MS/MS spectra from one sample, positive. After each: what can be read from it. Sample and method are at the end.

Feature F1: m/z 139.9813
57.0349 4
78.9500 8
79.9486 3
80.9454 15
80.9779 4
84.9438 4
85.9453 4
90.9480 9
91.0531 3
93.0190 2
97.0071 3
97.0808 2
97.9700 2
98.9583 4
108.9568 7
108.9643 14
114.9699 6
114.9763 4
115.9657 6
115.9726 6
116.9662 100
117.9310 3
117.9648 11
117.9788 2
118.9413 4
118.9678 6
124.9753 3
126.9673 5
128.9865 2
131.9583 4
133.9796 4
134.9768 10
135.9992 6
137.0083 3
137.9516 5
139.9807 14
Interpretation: Reads as inorganic or metal-containing ion. This scan alone may not settle the call. tR 204 s.

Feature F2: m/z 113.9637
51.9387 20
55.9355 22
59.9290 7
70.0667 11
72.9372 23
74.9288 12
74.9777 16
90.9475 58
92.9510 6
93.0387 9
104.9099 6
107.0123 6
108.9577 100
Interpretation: Reads as inorganic or metal-containing ion. tR 217 s.

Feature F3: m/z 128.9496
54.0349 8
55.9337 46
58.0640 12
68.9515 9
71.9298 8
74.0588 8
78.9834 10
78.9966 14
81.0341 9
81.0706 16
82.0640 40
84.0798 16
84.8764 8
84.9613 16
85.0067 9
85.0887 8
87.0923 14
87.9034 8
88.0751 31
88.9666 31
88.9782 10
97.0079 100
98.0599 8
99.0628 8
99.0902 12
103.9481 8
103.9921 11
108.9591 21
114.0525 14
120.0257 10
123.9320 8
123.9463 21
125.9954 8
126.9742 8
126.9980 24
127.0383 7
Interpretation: No formula scored well. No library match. tR 240 s.

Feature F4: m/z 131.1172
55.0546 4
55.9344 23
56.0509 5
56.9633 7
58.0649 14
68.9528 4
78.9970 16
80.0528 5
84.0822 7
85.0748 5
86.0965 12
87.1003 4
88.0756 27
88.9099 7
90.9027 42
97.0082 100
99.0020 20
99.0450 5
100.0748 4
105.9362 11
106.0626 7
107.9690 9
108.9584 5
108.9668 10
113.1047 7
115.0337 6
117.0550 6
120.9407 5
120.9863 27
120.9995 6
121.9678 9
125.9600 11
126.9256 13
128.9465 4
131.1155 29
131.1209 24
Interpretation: Ion formula probably C6H15N2O+. Some main peaks are unassigned, so the spectrum may be mixed. tR 229 s.

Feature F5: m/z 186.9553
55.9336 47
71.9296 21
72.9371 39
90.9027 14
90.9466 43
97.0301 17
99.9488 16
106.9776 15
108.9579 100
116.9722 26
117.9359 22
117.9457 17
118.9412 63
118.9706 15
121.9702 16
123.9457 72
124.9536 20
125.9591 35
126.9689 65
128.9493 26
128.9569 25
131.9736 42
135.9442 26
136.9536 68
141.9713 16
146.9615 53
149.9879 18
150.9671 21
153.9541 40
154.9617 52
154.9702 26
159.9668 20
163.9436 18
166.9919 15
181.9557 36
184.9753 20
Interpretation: Reads as inorganic or metal-containing ion. tR 225 s.

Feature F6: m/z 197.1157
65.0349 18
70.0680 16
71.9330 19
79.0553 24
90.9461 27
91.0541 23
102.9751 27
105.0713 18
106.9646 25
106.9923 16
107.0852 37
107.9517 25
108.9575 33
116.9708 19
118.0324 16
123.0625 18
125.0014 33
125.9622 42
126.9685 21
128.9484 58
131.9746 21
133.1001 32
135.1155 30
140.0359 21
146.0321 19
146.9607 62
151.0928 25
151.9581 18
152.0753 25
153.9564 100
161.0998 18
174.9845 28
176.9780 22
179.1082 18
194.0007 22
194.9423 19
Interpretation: Ion formula probably C11H17O3+. This scan alone may not settle the call. Some main peaks are unassigned, so the spectrum may be mixed. tR 213 s.

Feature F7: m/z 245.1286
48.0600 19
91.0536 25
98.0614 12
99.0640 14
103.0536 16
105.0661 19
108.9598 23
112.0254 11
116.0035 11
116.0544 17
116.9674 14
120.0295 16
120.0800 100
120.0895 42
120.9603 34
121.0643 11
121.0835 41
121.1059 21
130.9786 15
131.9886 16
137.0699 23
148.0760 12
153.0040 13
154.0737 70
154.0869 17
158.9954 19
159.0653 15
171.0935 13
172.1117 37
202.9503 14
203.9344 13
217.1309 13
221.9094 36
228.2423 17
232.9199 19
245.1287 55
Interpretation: Ion formula C14H17N2O2+; adduct and structure open. tR 239 s.

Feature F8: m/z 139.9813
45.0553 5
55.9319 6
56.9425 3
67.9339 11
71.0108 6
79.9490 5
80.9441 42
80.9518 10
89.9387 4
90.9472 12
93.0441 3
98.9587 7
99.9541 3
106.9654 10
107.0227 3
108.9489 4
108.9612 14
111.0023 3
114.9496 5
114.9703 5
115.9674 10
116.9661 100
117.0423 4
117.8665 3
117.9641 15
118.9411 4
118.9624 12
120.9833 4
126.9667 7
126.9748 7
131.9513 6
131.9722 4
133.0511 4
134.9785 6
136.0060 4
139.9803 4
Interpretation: Reads as inorganic or metal-containing ion. This scan alone may not settle the call. tR 235 s.

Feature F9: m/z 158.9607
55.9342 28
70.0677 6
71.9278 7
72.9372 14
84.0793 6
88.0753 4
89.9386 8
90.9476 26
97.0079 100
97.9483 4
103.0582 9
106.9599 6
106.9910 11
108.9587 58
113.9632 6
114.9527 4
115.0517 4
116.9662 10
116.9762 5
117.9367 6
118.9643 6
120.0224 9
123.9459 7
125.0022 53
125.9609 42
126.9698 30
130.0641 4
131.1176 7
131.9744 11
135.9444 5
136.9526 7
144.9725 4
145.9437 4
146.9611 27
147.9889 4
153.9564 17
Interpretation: Reads as inorganic or metal-containing ion. tR 244 s.

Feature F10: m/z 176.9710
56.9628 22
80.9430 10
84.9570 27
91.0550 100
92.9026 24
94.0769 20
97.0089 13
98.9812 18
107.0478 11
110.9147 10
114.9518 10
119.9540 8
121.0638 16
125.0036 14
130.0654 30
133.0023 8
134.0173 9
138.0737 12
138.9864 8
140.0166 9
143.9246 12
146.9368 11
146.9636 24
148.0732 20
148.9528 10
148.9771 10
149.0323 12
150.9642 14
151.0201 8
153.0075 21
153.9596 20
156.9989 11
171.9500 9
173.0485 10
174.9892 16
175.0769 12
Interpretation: Ion formula probably CH7O6P2+. Some main peaks are unassigned, so the spectrum may be mixed. tR 244 s.

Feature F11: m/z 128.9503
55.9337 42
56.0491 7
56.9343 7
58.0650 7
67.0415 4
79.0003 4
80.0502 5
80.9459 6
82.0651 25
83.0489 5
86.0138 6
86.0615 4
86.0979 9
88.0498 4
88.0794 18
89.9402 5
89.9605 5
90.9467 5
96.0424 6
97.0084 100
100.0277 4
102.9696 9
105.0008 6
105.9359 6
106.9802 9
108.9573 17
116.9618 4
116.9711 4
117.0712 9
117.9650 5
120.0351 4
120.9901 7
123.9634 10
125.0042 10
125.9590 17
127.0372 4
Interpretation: Ion formula probably C2H3Cl2O2+. Some main peaks are unassigned, so the spectrum may be mixed. tR 179 s.

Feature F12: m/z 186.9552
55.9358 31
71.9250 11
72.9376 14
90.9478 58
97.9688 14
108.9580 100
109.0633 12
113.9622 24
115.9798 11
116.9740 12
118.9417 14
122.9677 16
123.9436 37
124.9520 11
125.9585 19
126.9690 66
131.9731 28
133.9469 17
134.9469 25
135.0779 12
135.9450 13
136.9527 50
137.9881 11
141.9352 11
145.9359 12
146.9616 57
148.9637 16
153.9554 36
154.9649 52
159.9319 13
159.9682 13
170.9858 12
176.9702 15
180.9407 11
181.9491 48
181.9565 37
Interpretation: Reads as inorganic or metal-containing ion. This scan alone may not settle the call. tR 201 s.

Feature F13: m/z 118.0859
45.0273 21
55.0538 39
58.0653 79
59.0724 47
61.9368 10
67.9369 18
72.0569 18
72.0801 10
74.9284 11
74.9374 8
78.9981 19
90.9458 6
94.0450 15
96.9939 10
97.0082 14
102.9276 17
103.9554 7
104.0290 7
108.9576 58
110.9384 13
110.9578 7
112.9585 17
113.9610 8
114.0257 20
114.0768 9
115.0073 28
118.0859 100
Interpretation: Ion formula C5H12NO2+; adduct and structure open. tR 237 s.

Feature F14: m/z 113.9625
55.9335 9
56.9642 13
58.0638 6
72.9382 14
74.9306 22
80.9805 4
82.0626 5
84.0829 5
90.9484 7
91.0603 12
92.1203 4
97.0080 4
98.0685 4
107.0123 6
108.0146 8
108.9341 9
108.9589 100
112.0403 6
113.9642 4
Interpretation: Reads as inorganic or metal-containing ion. tR 197 s.

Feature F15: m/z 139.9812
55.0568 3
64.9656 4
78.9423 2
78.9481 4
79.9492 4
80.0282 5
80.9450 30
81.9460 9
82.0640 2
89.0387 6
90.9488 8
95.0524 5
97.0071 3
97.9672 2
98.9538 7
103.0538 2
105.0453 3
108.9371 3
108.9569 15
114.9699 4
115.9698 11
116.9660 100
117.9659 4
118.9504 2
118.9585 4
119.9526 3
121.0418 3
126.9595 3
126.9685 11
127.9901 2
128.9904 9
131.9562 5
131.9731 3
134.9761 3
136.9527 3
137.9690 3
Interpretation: Reads as inorganic or metal-containing ion. This scan alone may not settle the call. tR 180 s.

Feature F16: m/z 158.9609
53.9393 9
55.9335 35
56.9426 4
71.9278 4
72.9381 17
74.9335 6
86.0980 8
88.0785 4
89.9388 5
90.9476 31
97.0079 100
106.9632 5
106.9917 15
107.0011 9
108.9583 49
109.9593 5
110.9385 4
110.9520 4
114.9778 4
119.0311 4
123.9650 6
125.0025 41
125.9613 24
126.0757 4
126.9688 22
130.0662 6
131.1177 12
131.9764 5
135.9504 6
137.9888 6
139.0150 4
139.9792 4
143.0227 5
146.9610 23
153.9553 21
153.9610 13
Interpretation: Reads as inorganic or metal-containing ion. tR 220 s.

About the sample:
Organism or sample type: Dictyotales
Acquired on: UHPLC-ESI-MS qTof
Preparation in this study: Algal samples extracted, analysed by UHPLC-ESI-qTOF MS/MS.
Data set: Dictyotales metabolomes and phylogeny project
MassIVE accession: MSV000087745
